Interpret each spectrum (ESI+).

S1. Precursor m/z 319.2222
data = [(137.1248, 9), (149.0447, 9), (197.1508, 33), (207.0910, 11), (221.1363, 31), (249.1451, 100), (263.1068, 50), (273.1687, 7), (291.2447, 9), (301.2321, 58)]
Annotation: Best ion formula, uncertain: C18H32NaO3+. A better scan would help confirm this. Eluted at 11.6 min.

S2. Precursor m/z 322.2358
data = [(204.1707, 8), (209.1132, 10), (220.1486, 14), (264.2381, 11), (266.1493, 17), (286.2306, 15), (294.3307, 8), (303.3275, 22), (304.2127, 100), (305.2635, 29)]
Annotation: Best ion formula, uncertain: C19H32NO3+. Eluted at 11.7 min.

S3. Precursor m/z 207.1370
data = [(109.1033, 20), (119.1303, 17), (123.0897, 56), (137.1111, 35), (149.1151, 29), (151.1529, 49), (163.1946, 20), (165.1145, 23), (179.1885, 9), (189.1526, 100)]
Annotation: The ion is C13H19O2+. A better scan would help confirm this. Some main peaks are unassigned, so the spectrum may be mixed. Eluted at 11.8 min.

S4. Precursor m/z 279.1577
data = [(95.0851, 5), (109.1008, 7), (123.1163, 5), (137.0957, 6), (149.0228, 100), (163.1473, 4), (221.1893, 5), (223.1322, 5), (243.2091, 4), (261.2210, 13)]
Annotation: C16H23O4+; most likely C16H22O4 as [M+H]+. No structure assigned. Likely class: Benzene and substituted derivatives. Eluted at 12.0 min.
Candidates for C16H22O4 [M+H]+, with the chance of each: Dibutyl phthalate, CCCCOC(=O)c1ccccc1C(=O)OCCCC, p=0.17; Diisobutyl phthalate, CC(C)COC(=O)c1ccccc1C(=O)OCC(C)C, p=0.11; Octyl hydrogen phthalate, CCCCCCCCOC(=O)c1ccccc1C(=O)O, p=0.07; MEHP, CCCCC(CC)COC(=O)c1ccccc1C(=O)O, p=0.05; di-sec-butyl phthalate, CCC(C)OC(=O)c1ccccc1C(=O)OC(C)CC, p=0.03; something else, p=0.57
Annotated peaks: m/z 95.0851 C7H11+ (loss of C9H12O4); m/z 109.1008 C8H13+ (loss of C8H10O4); m/z 123.1163 C9H15+ (loss of C7H8O4); m/z 137.0957 C9H13O+ (loss of C7H10O3); m/z 149.0228 C8H5O3+ (loss of C8H18O); m/z 163.1473 C12H19+ (loss of C4H4O4); m/z 223.1322 C13H19O3+ (loss of C3H4O)

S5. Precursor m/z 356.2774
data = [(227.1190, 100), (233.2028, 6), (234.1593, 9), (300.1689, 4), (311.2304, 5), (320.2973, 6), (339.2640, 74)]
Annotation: Best ion formula, uncertain: C20H38NO4+. A better scan would help confirm this. Some main peaks are unassigned, so the spectrum may be mixed. Eluted at 12.1 min.

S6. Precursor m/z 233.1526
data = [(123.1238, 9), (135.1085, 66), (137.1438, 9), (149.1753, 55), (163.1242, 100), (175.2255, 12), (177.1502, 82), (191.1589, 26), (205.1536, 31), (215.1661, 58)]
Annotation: The ion is C15H21O2+. A better scan would help confirm this. Some main peaks are unassigned, so the spectrum may be mixed. Eluted at 12.1 min.

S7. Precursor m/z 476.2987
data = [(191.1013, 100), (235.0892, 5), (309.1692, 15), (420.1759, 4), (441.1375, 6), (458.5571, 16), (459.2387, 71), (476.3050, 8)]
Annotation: The ion is C27H42NO6+. A better scan would help confirm this. Some main peaks are unassigned, so the spectrum may be mixed. Eluted at 12.2 min.

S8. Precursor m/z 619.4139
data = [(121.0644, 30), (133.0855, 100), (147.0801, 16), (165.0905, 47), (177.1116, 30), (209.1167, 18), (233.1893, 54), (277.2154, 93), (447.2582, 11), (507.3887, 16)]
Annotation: Fragments with one fitting formula: 133.0855 C6H13O3+, 121.0644 C8H9O+. Tentative formulas, best first: C31H59N2O10+ (100% of fragment height); C34H60NaO8+ (94% of fragment height). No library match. Eluted at 12.3 min.

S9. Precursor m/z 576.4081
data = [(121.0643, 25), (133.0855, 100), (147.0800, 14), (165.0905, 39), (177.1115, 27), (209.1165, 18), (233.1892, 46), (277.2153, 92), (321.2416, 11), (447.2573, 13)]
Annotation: Tentatively Anapoe-X-114, CC(C)(C)CC(C)(C)c1ccc(OCCOCCOCCOCCOCCOCCOCCOCCO)cc1 (C30H54O9, [M+NH4]+). Likely class: Benzene and substituted derivatives. Eluted at 12.3 min.
Candidates for C30H54O9 [M+NH4]+, with the chance of each: Anapoe-X-114, CC(C)(C)CC(C)(C)c1ccc(OCCOCCOCCOCCOCCOCCOCCOCCO)cc1, p=0.61; something else, p=0.39
Annotated peaks: m/z 121.0643 C8H9O+; m/z 133.0855 C6H13O3+; m/z 147.0800 C10H11O+; m/z 165.0905 C10H13O2+; m/z 177.1115 C8H17O4+; m/z 209.1165 C12H17O3+; m/z 233.1892 C16H25O+; m/z 277.2153 C18H29O2+; m/z 447.2573 C22H39O9+ (loss of C8H19N)

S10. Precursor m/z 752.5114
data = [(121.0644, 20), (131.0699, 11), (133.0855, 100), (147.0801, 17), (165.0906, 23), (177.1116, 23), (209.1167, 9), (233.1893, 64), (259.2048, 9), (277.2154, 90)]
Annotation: Tentatively CC(C)(C)CC(C)(C)c1ccc(OCCOCCOCCOCCOCCOCCOCCOCCOCCOCCOCCOCCO)cc1 or a related isomer (C38H70O13, [M+NH4]+). Eluted at 12.3 min.
Candidates for C38H70O13 [M+NH4]+, with the chance of each: CC(C)(C)CC(C)(C)c1ccc(OCCOCCOCCOCCOCCOCCOCCOCCOCCOCCOCCOCCO)cc1, p=0.25; CCCCCCCCc1ccc(OCCOCCOCCOCCOCCOCCOCCOCCOCCOCCOCCOCCO)cc1, p=0.17; something else, p=0.58
Annotated peaks: m/z 121.0644 C8H9O+; m/z 131.0699 C6H11O3+; m/z 133.0855 C6H13O3+; m/z 147.0801 C10H11O+; m/z 165.0906 C10H13O2+; m/z 177.1116 C8H17O4+; m/z 209.1167 C12H17O3+; m/z 233.1893 C16H25O+; m/z 259.2048 C18H27O+; m/z 277.2154 C18H29O2+

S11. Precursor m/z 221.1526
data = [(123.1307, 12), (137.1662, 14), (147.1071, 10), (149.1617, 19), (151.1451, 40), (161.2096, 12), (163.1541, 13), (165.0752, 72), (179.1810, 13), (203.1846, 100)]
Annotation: The ion is C14H21O2+. A better scan would help confirm this. Some main peaks are unassigned, so the spectrum may be mixed. Eluted at 12.4 min.

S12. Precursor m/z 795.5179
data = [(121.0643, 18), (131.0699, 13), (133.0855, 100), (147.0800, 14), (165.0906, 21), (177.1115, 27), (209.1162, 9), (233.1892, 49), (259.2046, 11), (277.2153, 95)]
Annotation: Fragments with one fitting formula: 133.0855 C6H13O3+, 131.0699 C6H11O3+, 121.0643 C8H9O+. No confident formula. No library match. Eluted at 12.4 min.

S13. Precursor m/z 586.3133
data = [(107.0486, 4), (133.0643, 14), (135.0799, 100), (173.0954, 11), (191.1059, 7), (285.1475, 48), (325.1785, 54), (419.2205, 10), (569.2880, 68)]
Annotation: Tentatively CC(C)(c1ccc(O)cc1)c1ccc(OCC(O)COc2ccc(C(C)(C)c3ccc(OCC4CO4)cc3)cc2)cc1 or a related isomer (C36H40O6, [M+NH4]+). Likely class: Benzene and substituted derivatives. Eluted at 12.4 min.
Candidates for C36H40O6 [M+NH4]+, with the chance of each: CC(C)(c1ccc(O)cc1)c1ccc(OCC(O)COc2ccc(C(C)(C)c3ccc(OCC4CO4)cc3)cc2)cc1, p=0.39; CC1(C)c2ccc(cc2)OCC(O)COc2ccc(cc2)C(C)(C)c2ccc(cc2)OCC(O)COc2ccc1cc2, p=0.32; something else, p=0.29
Annotated peaks: m/z 107.0486 C7H7O+; m/z 133.0643 C9H9O+; m/z 135.0799 C9H11O+; m/z 173.0954 C12H13O+; m/z 191.1059 C12H15O2+; m/z 285.1475 C18H21O3+; m/z 325.1785 C21H25O3+; m/z 419.2205 C27H31O4+ (loss of C9H13NO2); m/z 569.2880 C36H41O6+ (loss of NH3)

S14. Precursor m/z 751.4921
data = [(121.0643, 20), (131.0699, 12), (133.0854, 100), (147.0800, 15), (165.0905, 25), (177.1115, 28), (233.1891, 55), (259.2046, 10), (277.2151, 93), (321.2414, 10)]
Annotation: Fragments with one fitting formula: 133.0854 C6H13O3+, 131.0699 C6H11O3+, 121.0643 C8H9O+. Tentative formulas, best first: C37H71N2O13+ (97% of fragment height); C42H71O11+ (97% of fragment height). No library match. Eluted at 12.5 min.

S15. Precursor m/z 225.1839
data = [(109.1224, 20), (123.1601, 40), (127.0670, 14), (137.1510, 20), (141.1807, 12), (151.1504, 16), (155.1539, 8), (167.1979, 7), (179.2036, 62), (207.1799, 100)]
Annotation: The ion is C14H25O2+. A better scan would help confirm this. Some main peaks are unassigned, so the spectrum may be mixed. Eluted at 12.6 min.

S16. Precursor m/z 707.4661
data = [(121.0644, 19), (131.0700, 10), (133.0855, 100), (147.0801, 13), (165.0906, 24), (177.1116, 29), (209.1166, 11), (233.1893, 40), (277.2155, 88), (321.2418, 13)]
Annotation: Fragments with one fitting formula: 133.0855 C6H13O3+, 131.0700 C6H11O3+, 121.0644 C8H9O+. Tentative formulas, best first: C35H67N2O12+ (100% of fragment height). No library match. Eluted at 12.6 min.

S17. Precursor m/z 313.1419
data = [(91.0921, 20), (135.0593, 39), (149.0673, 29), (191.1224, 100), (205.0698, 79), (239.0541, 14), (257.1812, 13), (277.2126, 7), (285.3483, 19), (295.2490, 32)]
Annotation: The ion is C19H21O4+. A better scan would help confirm this. Some main peaks are unassigned, so the spectrum may be mixed. Eluted at 12.8 min.

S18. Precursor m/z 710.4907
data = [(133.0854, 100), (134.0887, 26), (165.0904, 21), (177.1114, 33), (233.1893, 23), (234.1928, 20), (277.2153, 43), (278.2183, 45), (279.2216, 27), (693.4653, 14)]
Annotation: Losses from the precursor: NH3 to 693.4653. Fragments with one fitting formula: 133.0854 C6H13O3+. No confident formula. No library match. Eluted at 12.8 min.

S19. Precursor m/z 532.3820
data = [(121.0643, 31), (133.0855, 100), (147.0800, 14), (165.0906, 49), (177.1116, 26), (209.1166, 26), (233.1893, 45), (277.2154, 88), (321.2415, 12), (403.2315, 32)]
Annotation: [M+NH4]+ of C28H50O8, probably CC(C)(C)CC(C)(C)c1ccc(OCCOCCOCCOCCOCCOCCOCCO)cc1. Likely class: Benzene and substituted derivatives. Eluted at 12.9 min.
Candidates for C28H50O8 [M+NH4]+, with the chance of each: CC(C)(C)CC(C)(C)c1ccc(OCCOCCOCCOCCOCCOCCOCCO)cc1, p=0.74; something else, p=0.26
Annotated peaks: m/z 121.0643 C8H9O+; m/z 147.0800 C10H11O+; m/z 165.0906 C10H13O2+; m/z 209.1166 C12H17O3+; m/z 233.1893 C16H25O+ (*CCOc1ccc(C(C)(C)CC(C)(C)C)cc1); m/z 277.2154 C18H29O2+ (*CCOCCOc1ccc(C(C)(C)CC(C)(C)C)cc1); m/z 403.2315 C20H35O8+ (*c1ccc(OCCOCCOCCOCCOCCOCCOCCO)cc1)

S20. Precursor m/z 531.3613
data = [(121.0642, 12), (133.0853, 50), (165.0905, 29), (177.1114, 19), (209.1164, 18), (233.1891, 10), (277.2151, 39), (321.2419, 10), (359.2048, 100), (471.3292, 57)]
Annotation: Best ion formula, uncertain: C27H51N2O8+. Eluted at 13.1 min.
Candidates for C27H47NO8 [M+NH4]+, with the chance of each: CC(C)(C)CC(C)(C)c1ccc(OCCOCCOCCOCCOCCOCCOC(N)=O)cc1 (in silico), p=0.20; something else, p=0.80
Annotated peaks: m/z 121.0642 C8H9O+; m/z 165.0905 C10H13O2+; m/z 209.1164 C12H17O3+; m/z 233.1891 C16H25O+; m/z 277.2151 C18H29O2+; m/z 321.2419 C20H33O3+; m/z 359.2048 C18H31O7+ (loss of C9H20N2O); m/z 471.3292 C26H47O7+ (loss of CH4N2O)

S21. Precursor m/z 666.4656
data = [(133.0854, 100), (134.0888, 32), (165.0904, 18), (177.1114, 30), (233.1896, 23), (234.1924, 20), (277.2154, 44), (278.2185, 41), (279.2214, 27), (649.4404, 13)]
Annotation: Best ion formula, uncertain: C34H66NO11+. What was isolated is the M+2 isotope of that ion. Eluted at 13.1 min.

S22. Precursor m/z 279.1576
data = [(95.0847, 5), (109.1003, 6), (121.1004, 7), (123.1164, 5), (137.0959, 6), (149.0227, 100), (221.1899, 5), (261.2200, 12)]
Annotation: C16H23O4+; most likely C16H22O4 as [M+H]+. No structure assigned. Likely class: Benzene and substituted derivatives. Eluted at 13.1 min.
Candidates for C16H22O4 [M+H]+, with the chance of each: Dibutyl phthalate, CCCCOC(=O)c1ccccc1C(=O)OCCCC, p=0.30; Diisobutyl phthalate, CC(C)COC(=O)c1ccccc1C(=O)OCC(C)C, p=0.07; MEHP, CCCCC(CC)COC(=O)c1ccccc1C(=O)O, p=0.05; something else, p=0.58
Annotated peaks: m/z 95.0847 C7H11+ (loss of C9H12O4); m/z 109.1003 C8H13+ (loss of C8H10O4); m/z 121.1004 C9H13+ (loss of C7H10O4); m/z 123.1164 C9H15+ (loss of C7H8O4); m/z 137.0959 C9H13O+ (loss of C7H10O3); m/z 149.0227 C8H5O3+ (loss of C8H18O)

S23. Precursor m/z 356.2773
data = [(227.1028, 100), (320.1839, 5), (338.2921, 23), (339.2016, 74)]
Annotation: The ion is C20H38NO4+. A better scan would help confirm this. Some main peaks are unassigned, so the spectrum may be mixed. Eluted at 13.1 min.

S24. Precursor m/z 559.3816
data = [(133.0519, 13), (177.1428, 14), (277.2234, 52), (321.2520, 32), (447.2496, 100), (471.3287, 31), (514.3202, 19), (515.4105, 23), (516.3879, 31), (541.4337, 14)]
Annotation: The ion is C30H55O9+. A better scan would help confirm this. Some main peaks are unassigned, so the spectrum may be mixed. Eluted at 13.2 min.

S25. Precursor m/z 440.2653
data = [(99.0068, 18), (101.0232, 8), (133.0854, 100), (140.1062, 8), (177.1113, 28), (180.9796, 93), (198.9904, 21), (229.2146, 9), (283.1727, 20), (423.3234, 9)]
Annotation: Tentatively Docusate, CCCCC(CC)COC(=O)CC(C(=O)OCC(CC)CCCC)S(=O)(=O)O (C20H38O7S, [M+NH4]+). Likely class: Fatty Acyls. Eluted at 13.2 min.
Candidates for C20H38O7S [M+NH4]+, with the chance of each: Docusate, CCCCC(CC)COC(=O)CC(C(=O)OCC(CC)CCCC)S(=O)(=O)O, p=0.63; 1,4-dioctoxy-1,4-dioxobutane-2-sulfonic acid, CCCCCCCCOC(=O)CC(C(=O)OCCCCCCCC)S(=O)(=O)O, p=0.07; 1,4-di(octan-3-yloxy)-1,4-dioxobutane-2-sulfonic acid, CCCCCC(CC)OC(=O)CC(C(=O)OC(CC)CCCCC)S(=O)(=O)O, p=0.04; 4-hexadecoxy-4-oxo-3-sulfobutanoic acid, CCCCCCCCCCCCCCCCOC(=O)C(CC(=O)O)S(=O)(=O)O, p=0.04; 1,4-di(octan-4-yloxy)-1,4-dioxobutane-2-sulfonic acid, CCCCC(CCC)OC(=O)CC(C(=O)OC(CCC)CCCC)S(=O)(=O)O, p=0.03; something else, p=0.19
Annotated peaks: m/z 99.0068 C4H3O3+; m/z 101.0232 C4H5O3+; m/z 133.0854 C6H13O3+; m/z 177.1113 C8H17O4+; m/z 180.9796 C4H5O6S+; m/z 198.9904 C4H7O7S+; m/z 229.2146 C14H29O2+; m/z 283.1727 C12H27O7+ (loss of C8H15NS)

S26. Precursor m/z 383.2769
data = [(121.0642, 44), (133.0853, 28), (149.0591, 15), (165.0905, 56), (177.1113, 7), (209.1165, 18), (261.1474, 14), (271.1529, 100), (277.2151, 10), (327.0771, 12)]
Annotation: [M+H]+ of C22H38O5, probably Triton X-45(n=4), CC(C)(C)CC(C)(C)c1ccc(OCCOCCOCCOCCO)cc1. Likely class: Benzene and substituted derivatives. Eluted at 13.2 min.
Candidates for C22H38O5 [M+H]+, with the chance of each: Triton X-45(n=4), CC(C)(C)CC(C)(C)c1ccc(OCCOCCOCCOCCO)cc1, p=0.75; something else, p=0.25
Annotated peaks: m/z 121.0642 C8H9O+; m/z 149.0591 C9H9O2+; m/z 165.0905 C10H13O2+; m/z 209.1165 C12H17O3+ (loss of C10H22O2); m/z 271.1529 C14H23O5+ (*c1ccc(OCCOCCOCCOCCO)cc1); m/z 277.2151 C18H29O2+ (*CCOCCOc1ccc(C(C)(C)CC(C)(C)C)cc1)

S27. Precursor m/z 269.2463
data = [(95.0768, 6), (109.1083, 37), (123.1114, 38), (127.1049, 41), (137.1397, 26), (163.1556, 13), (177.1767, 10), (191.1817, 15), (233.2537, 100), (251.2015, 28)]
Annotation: The ion is C17H33O2+. A better scan would help confirm this. Some main peaks are unassigned, so the spectrum may be mixed. Eluted at 13.3 min.

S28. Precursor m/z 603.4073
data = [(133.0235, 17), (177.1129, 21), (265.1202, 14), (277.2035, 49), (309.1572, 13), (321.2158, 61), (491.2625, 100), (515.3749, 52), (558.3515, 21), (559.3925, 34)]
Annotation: Best ion formula, uncertain: C32H59O10+. A better scan would help confirm this. Some main peaks are unassigned, so the spectrum may be mixed. Eluted at 13.4 min.

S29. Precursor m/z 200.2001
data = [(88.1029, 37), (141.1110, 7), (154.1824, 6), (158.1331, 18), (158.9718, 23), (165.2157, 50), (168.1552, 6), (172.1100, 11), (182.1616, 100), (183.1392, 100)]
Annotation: Best ion formula, uncertain: C12H26NO+. Eluted at 13.4 min.

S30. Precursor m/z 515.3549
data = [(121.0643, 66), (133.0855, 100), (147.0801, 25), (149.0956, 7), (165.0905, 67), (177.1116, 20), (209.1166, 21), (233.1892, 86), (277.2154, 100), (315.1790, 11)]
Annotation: Tentatively CC(C)(C)CC(C)(C)c1ccc(OCCOCCOCCOCCOCCOCCOCCO)cc1 (C28H50O8, [M+H]+). Likely class: Benzene and substituted derivatives. Eluted at 13.8 min.
Candidates for C28H50O8 [M+H]+, with the chance of each: CC(C)(C)CC(C)(C)c1ccc(OCCOCCOCCOCCOCCOCCOCCO)cc1, p=0.67; CCCCCCCCc1ccc(OCCOCCOCCOCCOCCOCCOCCO)cc1, p=0.03; something else, p=0.30
Annotated peaks: m/z 121.0643 C8H9O+; m/z 147.0801 C10H11O+; m/z 149.0956 C10H13O+; m/z 165.0905 C10H13O2+; m/z 209.1166 C12H17O3+; m/z 233.1892 C16H25O+; m/z 277.2154 C18H29O2+; m/z 315.1790 C16H27O6+

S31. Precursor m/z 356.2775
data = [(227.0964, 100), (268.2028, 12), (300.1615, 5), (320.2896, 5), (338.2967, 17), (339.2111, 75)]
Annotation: The ion is C20H38NO4+. A better scan would help confirm this. Some main peaks are unassigned, so the spectrum may be mixed. Eluted at 14.2 min.

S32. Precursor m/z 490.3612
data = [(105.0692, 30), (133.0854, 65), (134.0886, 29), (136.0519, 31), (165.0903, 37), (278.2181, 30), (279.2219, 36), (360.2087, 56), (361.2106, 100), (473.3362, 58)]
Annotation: Best ion formula, uncertain: C26H50NO7+. What was isolated is the M+2 isotope of that ion. Eluted at 14.2 min.

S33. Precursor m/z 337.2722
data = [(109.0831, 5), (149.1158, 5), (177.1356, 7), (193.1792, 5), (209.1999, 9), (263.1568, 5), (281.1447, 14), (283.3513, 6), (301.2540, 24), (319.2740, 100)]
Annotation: Best ion formula, uncertain: C21H37O3+. Some main peaks are unassigned, so the spectrum may be mixed. Eluted at 14.3 min.

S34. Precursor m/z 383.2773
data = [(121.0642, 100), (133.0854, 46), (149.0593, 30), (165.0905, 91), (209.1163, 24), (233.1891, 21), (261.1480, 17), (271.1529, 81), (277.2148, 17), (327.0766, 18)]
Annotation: [M+H]+ of C22H38O5, probably Triton X-45(n=4), CC(C)(C)CC(C)(C)c1ccc(OCCOCCOCCOCCO)cc1. Likely class: Benzene and substituted derivatives. Eluted at 14.3 min.
Candidates for C22H38O5 [M+H]+, with the chance of each: Triton X-45(n=4), CC(C)(C)CC(C)(C)c1ccc(OCCOCCOCCOCCO)cc1, p=0.75; something else, p=0.25
Annotated peaks: m/z 121.0642 C8H9O+; m/z 149.0593 C9H9O2+; m/z 165.0905 C10H13O2+; m/z 209.1163 C12H17O3+ (loss of C10H22O2); m/z 233.1891 C16H25O+ (*CCOc1ccc(C(C)(C)CC(C)(C)C)cc1); m/z 271.1529 C14H23O5+ (*c1ccc(OCCOCCOCCOCCO)cc1); m/z 277.2148 C18H29O2+ (*CCOCCOc1ccc(C(C)(C)CC(C)(C)C)cc1)

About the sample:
Species: Homo sapiens
Instrument: LTQ Orbitrap Velos
Sample: method: lipidomics, positive mode, HSS T3 column, LTQ Orbitrap Velos; time: 48 h; treatment: mock infection; material: primary human microvascular endothelial cells; extract: MPLEx chloroform phase (lipids)
Title: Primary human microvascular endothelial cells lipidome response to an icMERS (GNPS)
Keywords: omics, lipidomics, MERS-CoV
MassIVE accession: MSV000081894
